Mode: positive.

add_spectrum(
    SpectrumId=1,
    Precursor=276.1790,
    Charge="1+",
    peakList=[(276.180,100,"C11H27NNaO5+ (precursor)"),(114.091,53,"C6H12NO+"),(158.117,34,"C8H16NO2+"),(174.115,21,"C8H16NO3+"),(145.088,20,"C7H13O3+"),(100.077,19,"C5H10NO+"),(254.914,18),(130.088,15,"C6H12NO2+"),(272.923,8),(250.053,8),(253.883,6),(115.096,6),(149.072,5),(267.885,4),(155.072,4),(215.903,4),(166.099,4),(117.055,4,"C5H9O3+"),(159.122,3),(130.163,3),(101.112,3),(102.972,3)]
)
Best ion formula, uncertain: C11H27NNaO5+. Another ion of the same compound would help confirm this. tR 1.2 min.

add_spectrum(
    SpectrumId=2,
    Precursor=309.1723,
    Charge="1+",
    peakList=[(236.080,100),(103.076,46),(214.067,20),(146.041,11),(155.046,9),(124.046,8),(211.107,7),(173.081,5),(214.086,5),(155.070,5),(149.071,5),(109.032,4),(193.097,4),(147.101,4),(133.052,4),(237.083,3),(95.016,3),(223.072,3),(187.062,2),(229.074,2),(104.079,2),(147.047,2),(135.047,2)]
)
Likely calcium adduct ion: CaC14H27N3O2+. tR 2.5 min.

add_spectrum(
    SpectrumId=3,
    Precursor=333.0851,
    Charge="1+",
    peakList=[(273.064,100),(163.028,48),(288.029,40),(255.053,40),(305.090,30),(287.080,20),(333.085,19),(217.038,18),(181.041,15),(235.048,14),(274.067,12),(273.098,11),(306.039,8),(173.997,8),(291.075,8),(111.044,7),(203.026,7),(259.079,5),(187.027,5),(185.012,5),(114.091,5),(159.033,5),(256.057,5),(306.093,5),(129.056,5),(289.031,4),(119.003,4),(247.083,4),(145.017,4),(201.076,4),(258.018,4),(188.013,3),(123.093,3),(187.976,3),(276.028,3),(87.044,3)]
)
Mass differences fit CO to 305.090, C2H7N to 288.029, CH2O2 to 287.080, C2H4O2 to 273.064. Ranked ion formulas (unconfirmed): C14H13N4O6+ 0.28; C12H18N2O7P+ 0.09. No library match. tR 2.6 min.

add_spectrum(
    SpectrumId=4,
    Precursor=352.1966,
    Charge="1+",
    peakList=[(103.076,100,"C5H11O2+"),(147.101,33,"C7H15O3+"),(87.044,31,"C4H7O2+"),(129.091,25,"C7H13O2+"),(89.060,18,"C4H9O2+"),(85.065,14,"C5H9O+"),(133.086,13,"C6H13O3+"),(261.133,12,"C12H21O6+"),(155.070,12),(173.117,11,"C9H17O3+"),(217.107,7,"C10H17O5+"),(173.081,6,"C8H13O4+"),(117.091,4),(337.221,4),(177.112,3),(111.044,2)]
)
Best ion formula, uncertain: C15H30NO8+. tR 3.1 min.

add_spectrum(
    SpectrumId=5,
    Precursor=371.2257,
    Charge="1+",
    peakList=[(89.060,100,"C4H9O2+"),(101.060,69,"C5H9O2+"),(123.092,63),(133.086,59,"C6H13O3+"),(100.076,43),(297.134,28),(149.071,23),(248.139,19),(103.076,15,"C5H11O2+"),(177.112,13,"C8H17O4+"),(298.137,13),(75.100,11),(124.095,10),(249.142,9),(102.063,8),(222.160,8),(371.226,7,"C16H35O9+ (precursor)"),(134.089,6),(147.102,5,"C7H15O3+"),(87.045,5,"C4H7O2+"),(150.074,4),(90.063,4),(253.145,4),(175.050,3),(107.070,3),(106.065,3),(151.086,3),(108.068,2),(193.097,2),(223.163,2)]
)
Tentatively Octaethylene glycol, OCCOCCOCCOCCOCCOCCOCCOCCO (C16H34O9, [M+H]+). tR 3.2 min.
Chance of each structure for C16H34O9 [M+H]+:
Octaethylene glycol, OCCOCCOCCOCCOCCOCCOCCOCCO 0.54
other 0.46

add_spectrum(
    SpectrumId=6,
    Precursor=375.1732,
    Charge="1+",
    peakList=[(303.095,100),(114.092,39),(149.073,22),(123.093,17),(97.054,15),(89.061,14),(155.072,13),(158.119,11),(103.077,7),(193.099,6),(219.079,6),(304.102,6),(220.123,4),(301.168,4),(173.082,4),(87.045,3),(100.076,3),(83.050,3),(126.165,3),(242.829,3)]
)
Low-mass fragments fit 123.093 C7H11N2+, 89.061 C4H9O2+. Ranked ion formulas (unconfirmed): C20H27N2O3S+ 0.12. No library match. tR 3.2 min.

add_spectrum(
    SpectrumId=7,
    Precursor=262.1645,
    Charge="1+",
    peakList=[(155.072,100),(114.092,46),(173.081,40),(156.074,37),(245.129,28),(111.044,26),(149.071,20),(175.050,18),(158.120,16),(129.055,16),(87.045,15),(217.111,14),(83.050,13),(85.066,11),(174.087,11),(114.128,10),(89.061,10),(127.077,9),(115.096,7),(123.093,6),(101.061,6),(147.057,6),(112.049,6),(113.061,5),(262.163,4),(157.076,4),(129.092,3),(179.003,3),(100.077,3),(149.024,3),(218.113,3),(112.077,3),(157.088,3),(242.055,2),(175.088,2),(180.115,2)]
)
Low-mass fragments fit 158.120 C8H16NO2+, 123.093 C7H11N2+, 114.128 C7H16N+, 89.061 C4H9O2+, 87.045 C4H7O2+. Ranked ion formulas (unconfirmed): C12H24NO5+ 0.29. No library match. tR 3.2 min.

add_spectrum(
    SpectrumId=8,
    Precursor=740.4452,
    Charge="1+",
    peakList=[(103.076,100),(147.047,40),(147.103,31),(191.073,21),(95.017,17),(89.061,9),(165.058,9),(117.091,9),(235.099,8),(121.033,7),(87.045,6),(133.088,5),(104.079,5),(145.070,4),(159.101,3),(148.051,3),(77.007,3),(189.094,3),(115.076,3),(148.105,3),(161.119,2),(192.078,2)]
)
Low-mass fragments fit 89.061 C4H9O2+, 87.045 C4H7O2+. No formula scored well. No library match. tR 3.3 min.

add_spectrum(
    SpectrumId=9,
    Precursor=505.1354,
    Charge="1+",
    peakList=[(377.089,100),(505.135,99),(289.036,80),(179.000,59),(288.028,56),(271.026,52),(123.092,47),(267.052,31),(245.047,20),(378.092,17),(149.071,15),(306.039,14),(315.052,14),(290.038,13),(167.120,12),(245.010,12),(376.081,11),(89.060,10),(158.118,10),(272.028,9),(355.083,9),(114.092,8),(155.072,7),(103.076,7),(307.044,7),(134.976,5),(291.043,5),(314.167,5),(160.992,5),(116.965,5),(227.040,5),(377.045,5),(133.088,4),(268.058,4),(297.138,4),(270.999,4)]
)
Low-mass fragments fit 167.120 C9H15N2O+, 89.060 C4H9O2+. No formula scored well. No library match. tR 3.4 min.

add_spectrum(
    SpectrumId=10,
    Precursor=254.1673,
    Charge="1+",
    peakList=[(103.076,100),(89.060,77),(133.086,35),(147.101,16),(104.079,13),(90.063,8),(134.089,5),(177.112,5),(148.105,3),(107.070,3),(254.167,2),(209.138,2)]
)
Best ion formula, uncertain: C11H25O6+. The selected precursor is its M+1 isotope peak. tR 3.5 min.

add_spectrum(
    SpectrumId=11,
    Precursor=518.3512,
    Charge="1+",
    peakList=[(103.076,100,"C5H11O2+"),(147.101,48,"C7H15O3+"),(219.076,33),(89.060,17,"C4H9O2+"),(133.086,13,"C6H13O3+"),(327.201,8,"C14H31O8+"),(104.079,7),(501.244,6),(123.092,5),(288.028,5),(220.080,4),(148.105,4),(149.071,3),(177.112,3),(237.087,3),(289.036,3),(191.128,3),(193.097,3),(165.112,3),(87.044,2),(502.247,2),(263.102,2),(325.139,2),(185.080,2),(209.138,2),(155.070,2)]
)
Best ion formula, uncertain: C23H52NO11+. tR 3.5 min.

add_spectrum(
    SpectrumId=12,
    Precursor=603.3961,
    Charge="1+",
    peakList=[(103.076,100,"C5H11O2+"),(89.060,71,"C4H9O2+"),(147.101,26,"C7H15O3+"),(131.107,25,"C7H15O2+"),(87.081,22,"C5H11O+"),(133.086,14,"C6H13O3+"),(117.091,12,"C6H13O2+"),(87.045,7,"C4H7O2+"),(175.133,6,"C9H19O3+"),(104.079,5),(177.112,4,"C8H17O4+"),(195.050,4),(90.064,3),(257.049,3),(447.345,2),(132.110,2),(107.071,2)]
)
Best ion formula, uncertain: C28H59O13+. tR 3.7 min.

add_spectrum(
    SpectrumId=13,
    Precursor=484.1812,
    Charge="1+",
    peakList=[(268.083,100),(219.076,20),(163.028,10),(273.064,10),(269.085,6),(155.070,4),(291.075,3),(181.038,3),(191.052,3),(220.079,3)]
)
Ranked ion formulas (unconfirmed): C26H30NO6S+ 0.15. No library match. tR 4.0 min.

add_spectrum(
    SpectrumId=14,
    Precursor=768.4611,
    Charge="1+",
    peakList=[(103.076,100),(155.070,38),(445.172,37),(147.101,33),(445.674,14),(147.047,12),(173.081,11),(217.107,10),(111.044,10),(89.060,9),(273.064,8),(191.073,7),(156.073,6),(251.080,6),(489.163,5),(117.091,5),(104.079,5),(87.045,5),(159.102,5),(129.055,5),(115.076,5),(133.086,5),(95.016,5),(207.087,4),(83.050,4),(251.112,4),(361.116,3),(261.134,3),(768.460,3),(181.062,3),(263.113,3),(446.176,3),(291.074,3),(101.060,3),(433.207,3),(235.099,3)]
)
Low-mass fragments fit 89.060 C4H9O2+, 87.045 C4H7O2+. No formula scored well. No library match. tR 5.0 min.

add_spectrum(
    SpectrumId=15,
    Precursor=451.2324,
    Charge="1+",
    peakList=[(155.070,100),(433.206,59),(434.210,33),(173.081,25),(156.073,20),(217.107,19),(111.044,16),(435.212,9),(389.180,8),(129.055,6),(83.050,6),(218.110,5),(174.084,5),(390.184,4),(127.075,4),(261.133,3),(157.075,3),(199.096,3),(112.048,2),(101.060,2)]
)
C20H36NO10+; most likely C20H32O10 as [M+NH4]+. No structure assigned. Likely class: Carboxylic acids and derivatives. The selected precursor is its M+1 isotope peak. tR 5.3 min.

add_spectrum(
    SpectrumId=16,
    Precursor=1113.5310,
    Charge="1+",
    peakList=[(155.070,100),(187.096,25),(217.107,24),(173.081,19),(111.044,19,"C6H7O2+"),(433.207,14),(129.055,10),(156.073,8),(83.050,8,"C5H7O+"),(403.196,7),(649.306,7),(161.081,6),(261.133,6),(115.076,5,"C6H11O2+"),(389.180,5),(143.070,4),(127.075,4),(434.211,3),(218.110,3),(199.096,3),(619.295,3),(650.310,3),(865.406,3),(188.100,2),(249.133,2),(558.215,2)]
)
Probably LPS 20:4, C26H44NO9P, as [2M+Na]+. Another ion of the same compound would help confirm this. tR 5.7 min.

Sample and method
Species: Homo sapiens
Mass spectrometer: Q Exactive
Study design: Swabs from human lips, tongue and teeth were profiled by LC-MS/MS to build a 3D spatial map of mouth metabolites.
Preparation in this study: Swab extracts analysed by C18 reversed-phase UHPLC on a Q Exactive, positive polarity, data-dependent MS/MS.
Material: mouth swab
Method: C18 RP-UHPLC, Q Exactive, positive mode
Dataset: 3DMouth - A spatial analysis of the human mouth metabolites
